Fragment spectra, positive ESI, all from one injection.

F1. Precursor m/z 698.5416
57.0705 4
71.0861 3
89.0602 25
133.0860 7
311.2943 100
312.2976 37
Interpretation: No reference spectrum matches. Formula: undetermined. Low-mass fragments fit 89.0602 C4H9O2+. Commonly read as 89.0602 (polyethylene glycol unit), though other structures fit. Eluted at 8.3 min.

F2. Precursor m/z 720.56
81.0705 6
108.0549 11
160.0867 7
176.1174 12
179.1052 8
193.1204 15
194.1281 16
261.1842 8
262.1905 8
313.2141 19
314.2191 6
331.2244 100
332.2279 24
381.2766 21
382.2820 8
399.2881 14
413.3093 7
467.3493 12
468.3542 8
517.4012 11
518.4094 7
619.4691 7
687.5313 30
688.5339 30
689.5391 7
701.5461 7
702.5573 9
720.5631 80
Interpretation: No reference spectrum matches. Formula: undetermined. Low-mass fragments fit 160.0867 C9H10N3+. Eluted at 8.3 min.

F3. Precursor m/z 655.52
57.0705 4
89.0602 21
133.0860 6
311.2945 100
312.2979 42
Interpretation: [M+NH4]+ of C34H68O10; a weak lead is CCCCCCCCCCCCCCCCCC(=O)OCCOCCOCCOCCOCCOCCOCCOCCO or something close to it. What was isolated is the M+1 isotope of that ion. Eluted at 8.3 min.

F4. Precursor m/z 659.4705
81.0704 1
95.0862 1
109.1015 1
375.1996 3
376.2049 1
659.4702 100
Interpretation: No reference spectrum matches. Formula: undetermined. Low-mass fragments fit 109.1015 C8H13+, 95.0862 C7H11+, 81.0704 C6H9+. Eluted at 8.3 min.

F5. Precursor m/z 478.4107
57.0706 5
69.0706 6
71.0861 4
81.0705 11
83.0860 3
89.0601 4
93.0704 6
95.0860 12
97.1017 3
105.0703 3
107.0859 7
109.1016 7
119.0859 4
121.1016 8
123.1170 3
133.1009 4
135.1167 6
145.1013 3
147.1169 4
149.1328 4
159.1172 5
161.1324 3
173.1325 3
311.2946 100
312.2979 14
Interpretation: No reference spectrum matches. Formula: undetermined. Low-mass fragments fit 109.1016 C8H13+, 107.0859 C8H11+, 95.0860 C7H11+, 93.0704 C7H9+, 81.0705 C6H9+. Eluted at 8.4 min.

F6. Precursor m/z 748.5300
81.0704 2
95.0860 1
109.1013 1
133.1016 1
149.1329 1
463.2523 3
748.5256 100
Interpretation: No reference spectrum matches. Formula: undetermined. Low-mass fragments fit 149.1329 C11H17+, 109.1013 C8H13+, 95.0860 C7H11+, 81.0704 C6H9+. Eluted at 8.3 min.

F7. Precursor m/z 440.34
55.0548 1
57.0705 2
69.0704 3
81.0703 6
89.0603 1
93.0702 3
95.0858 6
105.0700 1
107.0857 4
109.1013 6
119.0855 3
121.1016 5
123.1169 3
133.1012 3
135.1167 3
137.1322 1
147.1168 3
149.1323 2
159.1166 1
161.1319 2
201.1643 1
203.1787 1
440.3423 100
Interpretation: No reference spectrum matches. Formula: undetermined. Low-mass fragments fit 159.1166 C12H15+, 149.1323 C11H17+, 147.1168 C11H15+, 137.1322 C10H17+, 123.1169 C9H15+, 119.0855 C9H11+, 109.1013 C8H13+, 107.0857 C8H11+, 105.0700 C8H9+, 95.0858 C7H11+, 93.0702 C7H9+, 89.0603 C4H9O2+, 81.0703 C6H9+, 69.0704 C5H9+, 55.0548 C4H7+. Commonly read as 89.0603 (polyethylene glycol unit), though other structures fit. Eluted at 8.4 min.

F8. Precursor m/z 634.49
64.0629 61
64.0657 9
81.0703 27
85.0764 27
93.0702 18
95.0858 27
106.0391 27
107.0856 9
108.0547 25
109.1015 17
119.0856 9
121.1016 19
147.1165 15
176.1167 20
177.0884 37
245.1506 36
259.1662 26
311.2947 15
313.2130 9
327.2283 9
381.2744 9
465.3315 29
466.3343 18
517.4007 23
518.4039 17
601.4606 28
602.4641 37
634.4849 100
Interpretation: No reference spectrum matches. Formula: undetermined. Low-mass fragments fit 119.0856 C9H11+, 109.1015 C8H13+, 107.0856 C8H11+, 95.0858 C7H11+, 93.0702 C7H9+, 85.0764 C4H9N2+, 81.0703 C6H9+. Eluted at 8.3 min.

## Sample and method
Organism: Euphorbiaceae
Acquired on: Q-Exactive Plus
Preparation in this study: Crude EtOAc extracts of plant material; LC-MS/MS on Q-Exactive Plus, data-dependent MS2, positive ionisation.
Method: Q-Exactive Plus, ddMS2, positive mode
Setting: New Caledonia
Material: plant crude extract
Extract: ethyl acetate
Dataset: New Caledonian Euphorbiaceae part2
MassIVE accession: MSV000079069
